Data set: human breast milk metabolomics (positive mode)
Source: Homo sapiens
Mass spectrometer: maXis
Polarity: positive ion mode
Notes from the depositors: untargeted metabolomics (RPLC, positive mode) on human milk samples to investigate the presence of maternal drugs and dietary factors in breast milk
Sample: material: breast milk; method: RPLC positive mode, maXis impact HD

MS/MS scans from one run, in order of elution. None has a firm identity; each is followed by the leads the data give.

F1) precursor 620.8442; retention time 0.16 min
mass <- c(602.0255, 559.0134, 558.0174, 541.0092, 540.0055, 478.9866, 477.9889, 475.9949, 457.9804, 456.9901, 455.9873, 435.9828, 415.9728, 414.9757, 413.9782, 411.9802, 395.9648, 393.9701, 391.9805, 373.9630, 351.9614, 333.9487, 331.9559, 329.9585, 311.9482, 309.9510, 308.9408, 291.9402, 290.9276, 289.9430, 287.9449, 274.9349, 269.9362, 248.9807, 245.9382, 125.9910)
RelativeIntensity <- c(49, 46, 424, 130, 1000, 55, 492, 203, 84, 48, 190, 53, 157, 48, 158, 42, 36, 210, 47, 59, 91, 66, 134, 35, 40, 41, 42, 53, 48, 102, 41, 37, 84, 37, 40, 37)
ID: Likely inorganic or metal-containing ion. (p = 0.80)

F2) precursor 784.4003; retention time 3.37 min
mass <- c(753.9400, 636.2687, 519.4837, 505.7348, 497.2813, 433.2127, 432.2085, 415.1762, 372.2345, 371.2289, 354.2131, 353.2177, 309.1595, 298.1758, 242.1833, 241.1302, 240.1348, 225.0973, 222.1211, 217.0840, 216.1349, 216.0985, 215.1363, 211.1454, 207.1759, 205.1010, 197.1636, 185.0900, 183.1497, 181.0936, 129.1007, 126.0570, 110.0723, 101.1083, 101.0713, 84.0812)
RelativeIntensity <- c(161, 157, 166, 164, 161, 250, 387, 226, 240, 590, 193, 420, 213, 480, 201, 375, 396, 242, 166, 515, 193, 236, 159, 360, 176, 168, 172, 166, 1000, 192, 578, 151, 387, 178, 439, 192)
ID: Low-mass fragments fit 101.1083 C5H13N2+, 101.0713 C4H9N2O+, 84.0812 C5H10N+. Possible markers: 84.0812 (lysine or pipecolate immonium). No formula scored well. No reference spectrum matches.

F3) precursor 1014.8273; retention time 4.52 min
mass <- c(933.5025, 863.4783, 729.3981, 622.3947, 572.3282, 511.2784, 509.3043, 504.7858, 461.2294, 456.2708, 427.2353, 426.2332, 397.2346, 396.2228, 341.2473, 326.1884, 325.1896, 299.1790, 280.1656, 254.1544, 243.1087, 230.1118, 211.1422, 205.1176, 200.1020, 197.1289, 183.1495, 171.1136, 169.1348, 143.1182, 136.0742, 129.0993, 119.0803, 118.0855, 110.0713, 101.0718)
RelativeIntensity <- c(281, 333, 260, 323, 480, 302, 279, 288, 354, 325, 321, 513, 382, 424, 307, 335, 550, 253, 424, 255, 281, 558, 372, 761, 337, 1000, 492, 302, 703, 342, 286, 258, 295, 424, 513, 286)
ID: Low-mass fragments fit 119.0803 C4H11N2O2+, 118.0855 C5H12NO2+, 101.0718 C4H9N2O+. No formula scored well. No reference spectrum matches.
